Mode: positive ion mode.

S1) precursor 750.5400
- 184.073 100 <C5H15NO4P+>
- 185.077 24
- 387.289 13 <C25H39O3+>
- 186.077 12
- 364.259 3
- 361.275 3
Annotation: Best ion formula, uncertain: C43H77NO7P+. Class: Glycerophospholipids. It comes off at 53.0 min.

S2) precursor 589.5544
- 307.299 100 <C21H39O+>
- 95.085 55 <C7H11+>
- 121.101 39 <C9H13+>
- 135.117 33 <C10H15+>
- 97.101 29 <C7H13+>
- 109.101 29 <C8H13+>
- 97.065 25 <C6H9O+>
- 93.070 23 <C7H9+>
- 107.085 20 <C8H11+>
- 589.559 19 <C39H73O3+ precursor>
- 123.116 15 <C9H15+>
- 149.132 14 <C11H17+>
- 279.268 11 <C19H35O+>
- 111.117 9 <C8H15+>
- 571.540 7
- 137.132 7 <C10H17+>
- 265.251 6 <C18H33O+>
- 163.147 4 <C12H19+>
- 218.247 3
- 153.128 3
- 125.098 3
- 151.148 3
Annotation: C39H73O3+; most likely C39H72O3 as [M+H]+. No structure assigned. It comes off at 53.1 min.

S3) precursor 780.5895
- 392.321 100
- 420.347 61 <C26H46NO3+>
- 389.338 43
- 762.648 22
- 639.641 21
- 361.296 14 <C23H39NO2+•>
- 721.550 4 <C43H78O6P+ (loss of C2H5NO)>
- 393.320 4
- 184.052 3
- 294.327 2
Annotation: Best ion formula, uncertain: C45H83NO7P+. It comes off at 53.2 min.

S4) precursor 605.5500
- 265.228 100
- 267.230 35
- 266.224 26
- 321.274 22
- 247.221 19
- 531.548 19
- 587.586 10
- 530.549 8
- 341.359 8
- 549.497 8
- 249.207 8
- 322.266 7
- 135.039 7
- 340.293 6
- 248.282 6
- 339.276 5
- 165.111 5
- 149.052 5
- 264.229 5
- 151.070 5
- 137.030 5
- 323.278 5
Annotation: Best ion formula, uncertain: C39H73O4+. A better scan would help confirm this. It comes off at 53.4 min.

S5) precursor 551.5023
- 551.503 100 <C35H67O4+ precursor>
- 95.086 55 <C7H11+>
- 109.101 37 <C8H13+>
- 123.117 26 <C9H15+>
- 239.237 20 <C16H31O+>
- 97.101 18 <C7H13+>
- 495.264 9
- 90.083 7
- 391.762 7
- 175.071 7
- 156.021 6
- 216.056 6
Annotation: The ion is C35H67O4+. Class: Glycerolipids. It comes off at 53.4 min.

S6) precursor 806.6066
- 420.337 100
- 387.291 35
- 788.658 14
- 446.357 14
- 665.622 11 <C46H81O2+>
- 184.023 5
- 392.289 4
- 361.290 2
Annotation: The ion is C47H85NO7P+. Class: Glycerophospholipids. A better scan would help confirm this. It comes off at 53.8 min.

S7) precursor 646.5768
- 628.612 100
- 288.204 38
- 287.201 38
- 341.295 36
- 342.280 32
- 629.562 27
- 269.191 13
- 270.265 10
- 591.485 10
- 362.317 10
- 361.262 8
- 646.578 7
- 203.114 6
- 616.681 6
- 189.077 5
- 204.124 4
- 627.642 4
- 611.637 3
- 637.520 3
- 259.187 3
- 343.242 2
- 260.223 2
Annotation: Best ion formula, uncertain: C41H76NO4+. A better scan would help confirm this. Some main peaks are unassigned, so the spectrum may be mixed. It comes off at 53.8 min.

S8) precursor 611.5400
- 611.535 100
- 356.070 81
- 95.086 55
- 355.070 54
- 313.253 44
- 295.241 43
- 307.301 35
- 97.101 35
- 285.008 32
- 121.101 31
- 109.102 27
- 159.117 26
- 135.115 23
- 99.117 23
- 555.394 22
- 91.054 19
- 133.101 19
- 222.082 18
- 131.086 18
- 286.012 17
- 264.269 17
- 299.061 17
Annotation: Low-mass fragments fit 159.117 C12H15+, 133.101 C10H13+, 131.086 C10H11+, 121.101 C9H13+, 109.102 C8H13+, 99.117 C7H15+, 97.101 C7H13+, 95.086 C7H11+, 91.054 C7H7+. It comes off at 54.0 min.

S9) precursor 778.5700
- 184.073 100 <C5H15NO4P+>
- 185.077 27
- 186.078 22
- 387.288 11 <C25H39O3+>
- 164.008 10
- 120.966 7
- 294.315 5 <C20H40N+>
- 187.081 4
- 654.607 4
- 95.085 3
- 637.553 3
- 392.293 3
- 735.524 2
- 146.981 2
- 109.101 2
Annotation: Best ion formula, uncertain: C45H81NO7P+. Class: Glycerophospholipids. A better scan would help confirm this. It comes off at 54.2 min.

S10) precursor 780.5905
- 420.348 100 <C26H46NO3+>
- 392.314 42 <C24H42NO3+>
- 361.267 21
- 762.651 18
- 389.320 17 <C29H41+>
- 639.625 16
- 721.527 4
- 393.331 3
- 184.022 3
Annotation: Best ion formula, uncertain: C45H83NO7P+. A better scan would help confirm this. It comes off at 54.3 min.

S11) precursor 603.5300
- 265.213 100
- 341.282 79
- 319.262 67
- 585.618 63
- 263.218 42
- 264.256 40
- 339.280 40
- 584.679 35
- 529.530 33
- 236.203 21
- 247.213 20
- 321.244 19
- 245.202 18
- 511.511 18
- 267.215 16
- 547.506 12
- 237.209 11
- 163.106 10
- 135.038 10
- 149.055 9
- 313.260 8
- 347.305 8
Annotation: The ion is C39H71O4+. A better scan would help confirm this. Some main peaks are unassigned, so the spectrum may be mixed. It comes off at 54.6 min.

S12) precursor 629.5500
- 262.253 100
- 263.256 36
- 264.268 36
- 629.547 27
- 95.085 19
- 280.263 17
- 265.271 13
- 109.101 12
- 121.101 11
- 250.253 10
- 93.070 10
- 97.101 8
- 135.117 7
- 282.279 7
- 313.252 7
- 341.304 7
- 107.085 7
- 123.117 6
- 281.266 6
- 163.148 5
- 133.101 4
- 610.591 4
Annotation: Best ion formula, uncertain: C41H73O4+. A better scan would help confirm this. Some main peaks are unassigned, so the spectrum may be mixed. It comes off at 54.8 min.

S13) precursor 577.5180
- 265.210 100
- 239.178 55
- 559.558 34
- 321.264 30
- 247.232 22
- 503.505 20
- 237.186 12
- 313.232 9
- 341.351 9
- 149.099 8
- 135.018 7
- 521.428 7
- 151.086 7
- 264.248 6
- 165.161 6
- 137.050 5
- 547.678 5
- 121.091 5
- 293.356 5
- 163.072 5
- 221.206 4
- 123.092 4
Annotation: The ion is C37H69O4+. A better scan would help confirm this. It comes off at 55.3 min.

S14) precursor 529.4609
- 165.054 100 <C9H9O3+>
- 147.044 51 <C9H7O2+>
- 259.169 37 <C17H23O2+>
- 203.107 30 <C13H15O2+>
- 221.117 26 <C13H17O3+>
Annotation: Tentatively CCCCCCCCCCCCCCCCCCOC(=O)C=Cc1cc(C(C)(C)C)c(O)c(C(C)(C)C)c1 or a related isomer (C35H60O3, [M+H]+). Class: Fatty Acyls. It comes off at 55.4 min.
Chance of each structure for C35H60O3 [M+H]+: CCCCCCCCCCCCCCCCCCOC(=O)C=Cc1cc(C(C)(C)C)c(O)c(C(C)(C)C)c1, p=0.70 | not listed, p=0.30

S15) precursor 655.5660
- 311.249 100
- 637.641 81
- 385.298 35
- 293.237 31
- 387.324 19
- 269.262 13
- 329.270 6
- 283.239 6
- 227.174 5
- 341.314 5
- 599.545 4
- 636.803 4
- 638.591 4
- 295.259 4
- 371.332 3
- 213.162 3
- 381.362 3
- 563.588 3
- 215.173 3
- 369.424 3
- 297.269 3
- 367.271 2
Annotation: The ion is C43H75O4+. A better scan would help confirm this. Some main peaks are unassigned, so the spectrum may be mixed. It comes off at 56.3 min.

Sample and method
Sample origin: Homo sapiens
MS platform: LTQ Orbitrap Velos
Preparation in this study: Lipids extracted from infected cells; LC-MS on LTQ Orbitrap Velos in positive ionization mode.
Treatment: icSARS-CoV delta ORF6 mutant infection
Dose: MOI 5
Material: cells
Strain: 2B4
Method: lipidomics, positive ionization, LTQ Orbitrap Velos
Time: 0 h post-infection
Dataset: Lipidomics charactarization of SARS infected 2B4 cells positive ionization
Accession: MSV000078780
